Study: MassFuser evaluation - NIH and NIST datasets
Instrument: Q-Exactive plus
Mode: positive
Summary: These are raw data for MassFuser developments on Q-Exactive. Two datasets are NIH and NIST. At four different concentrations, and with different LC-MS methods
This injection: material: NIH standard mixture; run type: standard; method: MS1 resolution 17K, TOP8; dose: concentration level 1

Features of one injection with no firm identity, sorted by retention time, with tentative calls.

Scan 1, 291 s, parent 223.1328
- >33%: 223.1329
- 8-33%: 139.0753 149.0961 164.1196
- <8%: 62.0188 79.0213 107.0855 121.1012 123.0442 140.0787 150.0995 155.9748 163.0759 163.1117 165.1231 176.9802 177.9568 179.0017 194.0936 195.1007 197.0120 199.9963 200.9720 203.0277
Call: Tentative composition C13H19O3+.
Fragment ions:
- 121.1012 = C9H13+
- 123.0442 = C7H7O2+
- 139.0753 = C8H11O2+ (loss of C5H8O)
- 149.0961 = C10H13O+ (loss of C3H6O2)
- 163.0759 = C10H11O2+ (loss of C3H8O)
- 163.1117 = C11H15O+ (loss of C2H4O2)
- 164.1196 = C11H16O+•
- 194.0936 = C11H14O3+•
- 223.1329 = C13H19O3+ precursor

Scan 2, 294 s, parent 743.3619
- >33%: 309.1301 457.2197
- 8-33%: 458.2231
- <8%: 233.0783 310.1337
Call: Ion C38H56NaO13+, likely [M+Na]+ of C38H56O13; structure open.
Fragment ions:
- 309.1301 = C14H22NaO6+

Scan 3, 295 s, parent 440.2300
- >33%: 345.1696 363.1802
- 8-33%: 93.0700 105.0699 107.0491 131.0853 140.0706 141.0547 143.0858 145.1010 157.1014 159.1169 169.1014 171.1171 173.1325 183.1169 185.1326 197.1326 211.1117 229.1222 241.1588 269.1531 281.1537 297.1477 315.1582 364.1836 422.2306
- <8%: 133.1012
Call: Small ions: 173.1325 C13H17+, 171.1171 C13H15+, 169.1014 C13H13+, 159.1169 C12H15+, 157.1014 C12H13+, 145.1010 C11H13+, 143.0858 C11H11+, 141.0547 C7H9O3+, 133.1012 C10H13+, 131.0853 C10H11+, 105.0699 C8H9+, 93.0700 C7H9+. Tentative formulas, best first: C22H34NO8+ 0.13. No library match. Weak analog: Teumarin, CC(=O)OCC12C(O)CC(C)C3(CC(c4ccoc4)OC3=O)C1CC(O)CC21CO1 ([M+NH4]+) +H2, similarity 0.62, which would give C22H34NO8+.

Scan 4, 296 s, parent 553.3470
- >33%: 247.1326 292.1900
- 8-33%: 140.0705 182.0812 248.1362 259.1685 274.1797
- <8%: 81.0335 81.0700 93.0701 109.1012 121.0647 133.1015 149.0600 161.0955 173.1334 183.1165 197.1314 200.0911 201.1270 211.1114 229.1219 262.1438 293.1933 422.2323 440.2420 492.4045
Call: Tentative composition C29H49N2O8+.
Fragment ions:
- 93.0701 = C7H9+
- 109.1012 = C8H13+
- 140.0705 = C7H10NO2+
- 161.0955 = C11H13O+
- 182.0812 = C9H12NO3+
- 200.0911 = C9H14NO4+
- 247.1326 = C15H19O3+
- 259.1685 = C17H23O2+
- 262.1438 = C15H20NO3+
- 274.1797 = C17H24NO2+
- 292.1900 = C17H26NO3+
- 422.2323 = C26H32NO4+

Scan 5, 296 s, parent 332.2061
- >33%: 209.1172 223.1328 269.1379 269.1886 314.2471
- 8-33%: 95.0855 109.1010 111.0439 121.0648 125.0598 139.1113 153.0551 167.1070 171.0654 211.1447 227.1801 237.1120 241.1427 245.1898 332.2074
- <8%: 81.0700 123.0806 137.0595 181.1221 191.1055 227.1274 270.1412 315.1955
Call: Tentative composition C16H30NO6+.
Fragment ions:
- 81.0700 = C6H9+
- 95.0855 = C7H11+
- 109.1010 = C8H13+
- 111.0439 = C6H7O2+
- 121.0648 = C8H9O+
- 123.0806 = C8H11O+
- 125.0598 = C7H9O2+
- 137.0595 = C8H9O2+
- 139.1113 = C9H15O+
- 153.0551 = C8H9O3+
- 167.1070 = C10H15O2+
- 171.0654 = C8H11O4+
- 181.1221 = C11H17O2+
- 223.1328 = C13H19O3+
- 227.1274 = C12H19O4+
- 237.1120 = C13H17O4+ (loss of C3H13NO2)
- 241.1427 = C13H21O4+ (loss of C3H9NO2)
- 269.1379 = C14H21O5+ (loss of C2H9NO)
- 332.2074 = C16H30NO6+ precursor

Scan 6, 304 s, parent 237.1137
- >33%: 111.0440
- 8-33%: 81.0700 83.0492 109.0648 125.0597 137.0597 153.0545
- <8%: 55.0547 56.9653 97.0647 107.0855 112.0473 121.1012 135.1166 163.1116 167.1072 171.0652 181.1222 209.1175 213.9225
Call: Tentative composition C13H17O4+.
Fragment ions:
- 81.0700 = C6H9+
- 83.0492 = C5H7O+
- 97.0647 = C6H9O+
- 109.0648 = C7H9O+
- 111.0440 = C6H7O2+
- 121.1012 = C9H13+
- 125.0597 = C7H9O2+
- 137.0597 = C8H9O2+
- 153.0545 = C8H9O3+ (loss of C5H8O)
- 163.1116 = C11H15O+ (loss of C2H2O3)
- 171.0652 = C8H11O4+ (loss of C5H6)
- 181.1222 = C11H17O2+ (loss of C2O2)

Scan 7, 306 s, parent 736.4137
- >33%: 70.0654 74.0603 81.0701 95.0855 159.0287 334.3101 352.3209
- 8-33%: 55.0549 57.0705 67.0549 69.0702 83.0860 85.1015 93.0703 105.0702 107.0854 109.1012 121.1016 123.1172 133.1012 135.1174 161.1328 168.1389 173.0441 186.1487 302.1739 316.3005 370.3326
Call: Ion C35H62NO15+, likely [M+H]+ of C35H61NO15; structure open.
Fragment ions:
- 55.0549 = C4H7+
- 57.0705 = C4H9+
- 67.0549 = C5H7+
- 69.0702 = C5H9+
- 70.0654 = C4H8N+
- 74.0603 = C3H8NO+
- 81.0701 = C6H9+
- 83.0860 = C6H11+
- 85.1015 = C6H13+
- 93.0703 = C7H9+
- 95.0855 = C7H11+
- 105.0702 = C8H9+
- 107.0854 = C8H11+
- 109.1012 = C8H13+
- 121.1016 = C9H13+
- 123.1172 = C9H15+
- 133.1012 = C10H13+
- 135.1174 = C10H15+
- 159.0287 = C6H7O5+
- 161.1328 = C12H17+
- 168.1389 = C10H18NO+
- 173.0441 = C7H9O5+
- 186.1487 = C10H20NO2+
- 302.1739 = C18H24NO3+
- 316.3005 = C22H38N+
- 334.3101 = C22H40NO+
- 352.3209 = C22H42NO2+
- 370.3326 = C22H44NO3+

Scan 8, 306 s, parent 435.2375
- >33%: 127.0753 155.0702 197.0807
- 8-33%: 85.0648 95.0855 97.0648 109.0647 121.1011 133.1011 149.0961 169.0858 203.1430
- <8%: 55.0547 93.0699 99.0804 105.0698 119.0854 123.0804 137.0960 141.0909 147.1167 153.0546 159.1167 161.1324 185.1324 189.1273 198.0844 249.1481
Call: Likely Verrucosidinol, COc1c(C)c(C(C)(O)C(O)C(C)=CC(C)=CC2(C)OC(C)C3(C)OC23)oc(=O)c1C or a close isomer (C24H34O7, [M+H]+). Likely class: Pyrans.
Fragment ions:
- 55.0547 = C4H7+
- 85.0648 = C5H9O+
- 93.0699 = C7H9+
- 95.0855 = C7H11+
- 97.0648 = C6H9O+
- 109.0647 = C7H9O+
- 119.0854 = C9H11+
- 121.1011 = C9H13+
- 123.0804 = C8H11O+
- 127.0753 = C7H11O2+
- 133.1011 = C10H13+
- 137.0960 = C9H13O+
- 141.0909 = C8H13O2+
- 149.0961 = C10H13O+
- 153.0546 = C8H9O3+
- 155.0702 = C8H11O3+
- 159.1167 = C12H15+
- 161.1324 = C12H17+
- 169.0858 = C9H13O3+
- 185.1324 = C14H17+
- 189.1273 = C13H17O+
- 197.0807 = C10H13O4+
- 203.1430 = C14H19O+
- 249.1481 = C15H21O3+
Ranked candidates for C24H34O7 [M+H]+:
- Penicyrone B, COc1c(C)c(C(C)(O)C=C(C)C(O)C(C)=CC2(C)OC(C)C3(C)OC23)oc(=O)c1C: 30%
- Verrucosidinol, COc1c(C)c(C(C)(O)C(O)C(C)=CC(C)=CC2(C)OC(C)C3(C)OC23)oc(=O)c1C: 10%
- Methyl norpenicyrone, COc1cc(=O)oc(C(C)(O)C=C(C)C(OC)C(C)=CC2(C)OC(C)C3(C)OC23)c1C: 7%
- COc1c(C)c(C(C)=CC(C)=CC(C)(O)C(O)C2(C)OC(C)C3(C)OC32)oc(=O)c1C (in silico): 4%
- something else: 49%

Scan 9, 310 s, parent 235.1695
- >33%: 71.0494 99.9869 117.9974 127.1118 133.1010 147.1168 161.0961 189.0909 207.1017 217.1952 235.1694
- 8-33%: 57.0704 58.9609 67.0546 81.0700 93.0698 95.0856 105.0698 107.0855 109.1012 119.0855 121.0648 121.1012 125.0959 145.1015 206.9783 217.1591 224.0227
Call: Composition C15H23O2+; not identified further.
Fragment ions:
- 57.0704 = C4H9+
- 67.0546 = C5H7+
- 71.0494 = C4H7O+
- 81.0700 = C6H9+
- 93.0698 = C7H9+
- 95.0856 = C7H11+
- 105.0698 = C8H9+
- 107.0855 = C8H11+
- 109.1012 = C8H13+
- 119.0855 = C9H11+
- 121.0648 = C8H9O+
- 121.1012 = C9H13+
- 125.0959 = C8H13O+
- 127.1118 = C8H15O+
- 133.1010 = C10H13+
- 145.1015 = C11H13+ (loss of C4H10O2)
- 147.1168 = C11H15+ (loss of C4H8O2)
- 161.0961 = C11H13O+ (loss of C4H10O)
- 217.1591 = C15H21O+ (loss of H2O)
- 235.1694 = C15H23O2+ precursor

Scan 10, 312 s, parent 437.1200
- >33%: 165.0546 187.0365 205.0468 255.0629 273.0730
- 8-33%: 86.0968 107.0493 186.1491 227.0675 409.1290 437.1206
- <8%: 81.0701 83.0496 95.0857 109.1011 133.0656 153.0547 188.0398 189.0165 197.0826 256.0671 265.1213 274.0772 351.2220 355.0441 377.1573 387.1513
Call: Tentative formulas, best first: C20H25N2O5S2+ 0.50. If right, neutral C20H24N2O5S2, [M+H]+. Under C20H25N2O5S2+: fragment formulas: 355.0441 C19H15O3S2+, 255.0629 C11H15N2OS2+, 205.0468 C7H13N2OS2+, 187.0365 C7H11N2S2+, 186.1491 C10H20NO2+, 165.0546 C9H9O3+, 107.0493 C7H7O+, 86.0968 C5H12N+, 83.0496 C5H7O+, 81.0701 C6H9+. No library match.

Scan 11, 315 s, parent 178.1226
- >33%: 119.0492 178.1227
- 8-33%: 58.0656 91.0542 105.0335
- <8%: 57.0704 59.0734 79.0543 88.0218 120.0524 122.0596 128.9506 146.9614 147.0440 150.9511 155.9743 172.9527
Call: [M]+ of C11H16NO; a weak lead is trimethyl(phenacyl)azanium, C[N+](C)(C)CC(=O)c1ccccc1 or something close to it.
Fragment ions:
- 57.0704 = C4H9+
- 58.0656 = C3H8N+
- 79.0543 = C6H7+ (loss of C5H9NO)
- 91.0542 = C7H7+ (loss of C4H9NO)
- 105.0335 = C7H5O+ (loss of C4H11N)
- 119.0492 = C8H7O+ (loss of C3H9N)
- 122.0596 = C7H8NO+ (loss of C4H8)
- 178.1227 = C11H16NO+ precursor
Ranked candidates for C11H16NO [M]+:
- trimethyl(phenacyl)azanium, C[N+](C)(C)CC(=O)c1ccccc1: 43%
- something else: 57%

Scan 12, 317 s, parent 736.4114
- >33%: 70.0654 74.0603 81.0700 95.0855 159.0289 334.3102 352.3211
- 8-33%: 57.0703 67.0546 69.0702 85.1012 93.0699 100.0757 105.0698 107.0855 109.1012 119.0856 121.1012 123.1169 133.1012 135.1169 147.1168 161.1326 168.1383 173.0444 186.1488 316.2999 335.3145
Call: Tentative composition C35H62NO15+.
Fragment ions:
- 57.0703 = C4H9+
- 67.0546 = C5H7+
- 69.0702 = C5H9+
- 70.0654 = C4H8N+
- 74.0603 = C3H8NO+
- 81.0700 = C6H9+
- 85.1012 = C6H13+
- 93.0699 = C7H9+
- 95.0855 = C7H11+
- 100.0757 = C5H10NO+
- 105.0698 = C8H9+
- 107.0855 = C8H11+
- 109.1012 = C8H13+
- 119.0856 = C9H11+
- 121.1012 = C9H13+
- 123.1169 = C9H15+
- 133.1012 = C10H13+
- 135.1169 = C10H15+
- 147.1168 = C11H15+
- 159.0289 = C6H7O5+
- 161.1326 = C12H17+
- 168.1383 = C10H18NO+
- 173.0444 = C7H9O5+
- 186.1488 = C10H20NO2+
- 316.2999 = C22H38N+
- 334.3102 = C22H40NO+
- 352.3211 = C22H42NO2+

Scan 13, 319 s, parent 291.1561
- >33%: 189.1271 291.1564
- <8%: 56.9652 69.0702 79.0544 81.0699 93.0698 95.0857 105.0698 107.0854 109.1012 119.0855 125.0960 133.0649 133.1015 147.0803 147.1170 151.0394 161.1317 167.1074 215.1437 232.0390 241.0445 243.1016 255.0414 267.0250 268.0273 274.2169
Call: Tentative composition C15H24NaO4+.
Fragment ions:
- 69.0702 = C5H9+
- 95.0857 = C7H11+
- 105.0698 = C8H9+
- 107.0854 = C8H11+
- 109.1012 = C8H13+
- 119.0855 = C9H11+
- 125.0960 = C8H13O+
- 133.0649 = C9H9O+
- 133.1015 = C10H13+
- 147.0803 = C10H11O+
- 147.1170 = C11H15+
- 151.0394 = C8H7O3+
- 161.1317 = C12H17+
- 167.1074 = C10H15O2+
- 189.1271 = C13H17O+
- 215.1437 = C15H19O+ (loss of H5NaO3)
- 291.1564 = C15H24NaO4+ precursor

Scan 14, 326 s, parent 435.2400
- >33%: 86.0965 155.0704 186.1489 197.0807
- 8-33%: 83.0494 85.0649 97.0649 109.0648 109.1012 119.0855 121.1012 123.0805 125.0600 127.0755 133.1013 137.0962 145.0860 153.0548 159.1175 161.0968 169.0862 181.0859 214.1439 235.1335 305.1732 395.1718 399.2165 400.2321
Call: Small ions: 159.1175 C12H15+, 155.0704 C8H11O3+, 153.0548 C8H9O3+, 137.0962 C9H13O+, 133.1013 C10H13+, 127.0755 C7H11O2+, 125.0600 C7H9O2+, 123.0805 C8H11O+, 121.1012 C9H13+, 119.0855 C9H11+, 109.1012 C8H13+, 97.0649 C6H9O+, 86.0965 C5H12N+, 85.0649 C5H9O+, 83.0494 C5H7O+. Often a marker: 86.0965 (leucine or isoleucine immonium); isomers are possible. No confident formula. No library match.

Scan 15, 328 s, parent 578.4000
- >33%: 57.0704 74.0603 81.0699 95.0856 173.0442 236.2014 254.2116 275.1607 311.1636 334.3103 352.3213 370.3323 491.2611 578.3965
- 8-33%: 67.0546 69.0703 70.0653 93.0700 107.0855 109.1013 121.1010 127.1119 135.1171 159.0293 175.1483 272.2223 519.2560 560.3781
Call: Small ions: 135.1171 C10H15+, 127.1119 C8H15O+, 121.1010 C9H13+, 109.1013 C8H13+, 107.0855 C8H11+, 95.0856 C7H11+, 93.0700 C7H9+, 81.0699 C6H9+, 74.0603 C3H8NO+, 70.0653 C4H8N+, 69.0703 C5H9+, 67.0546 C5H7+, 57.0704 C4H9+. Often a marker: 70.0653 (proline immonium); isomers are possible. No confident formula. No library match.

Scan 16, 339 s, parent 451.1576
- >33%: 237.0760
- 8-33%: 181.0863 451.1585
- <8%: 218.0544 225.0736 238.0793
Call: No confident formula. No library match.

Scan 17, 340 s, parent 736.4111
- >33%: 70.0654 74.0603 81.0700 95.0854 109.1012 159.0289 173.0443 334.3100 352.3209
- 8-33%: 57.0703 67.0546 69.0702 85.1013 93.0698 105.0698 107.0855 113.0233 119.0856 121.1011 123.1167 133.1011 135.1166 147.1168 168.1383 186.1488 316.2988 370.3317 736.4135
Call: Tentative composition C35H62NO15+.
Fragment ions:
- 57.0703 = C4H9+
- 67.0546 = C5H7+
- 69.0702 = C5H9+
- 70.0654 = C4H8N+
- 74.0603 = C3H8NO+
- 81.0700 = C6H9+
- 85.1013 = C6H13+
- 93.0698 = C7H9+
- 95.0854 = C7H11+
- 105.0698 = C8H9+
- 107.0855 = C8H11+
- 109.1012 = C8H13+
- 113.0233 = C5H5O3+
- 119.0856 = C9H11+
- 121.1011 = C9H13+
- 123.1167 = C9H15+
- 133.1011 = C10H13+
- 135.1166 = C10H15+
- 147.1168 = C11H15+
- 159.0289 = C6H7O5+
- 168.1383 = C10H18NO+
- 173.0443 = C7H9O5+
- 186.1488 = C10H20NO2+
- 316.2988 = C22H38N+
- 334.3100 = C22H40NO+
- 352.3209 = C22H42NO2+
- 370.3317 = C22H44NO3+
- 736.4135 = C35H62NO15+ precursor

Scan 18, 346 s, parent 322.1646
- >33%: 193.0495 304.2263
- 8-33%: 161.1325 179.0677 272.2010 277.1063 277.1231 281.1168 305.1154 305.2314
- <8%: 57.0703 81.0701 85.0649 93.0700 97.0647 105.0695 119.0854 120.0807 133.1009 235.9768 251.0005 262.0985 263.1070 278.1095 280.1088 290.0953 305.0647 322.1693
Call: Tentative composition C17H24NO5+. This scan alone may not settle the call. Much of the strong signal is not assigned to this ion.

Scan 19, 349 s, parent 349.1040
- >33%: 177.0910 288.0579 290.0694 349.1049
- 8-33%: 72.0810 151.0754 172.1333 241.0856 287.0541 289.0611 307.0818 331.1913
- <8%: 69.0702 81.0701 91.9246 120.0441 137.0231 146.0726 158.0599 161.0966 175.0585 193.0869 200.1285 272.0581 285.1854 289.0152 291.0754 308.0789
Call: Composition C19H18NaO5+; not identified further. Another ion of the same compound would help confirm this.
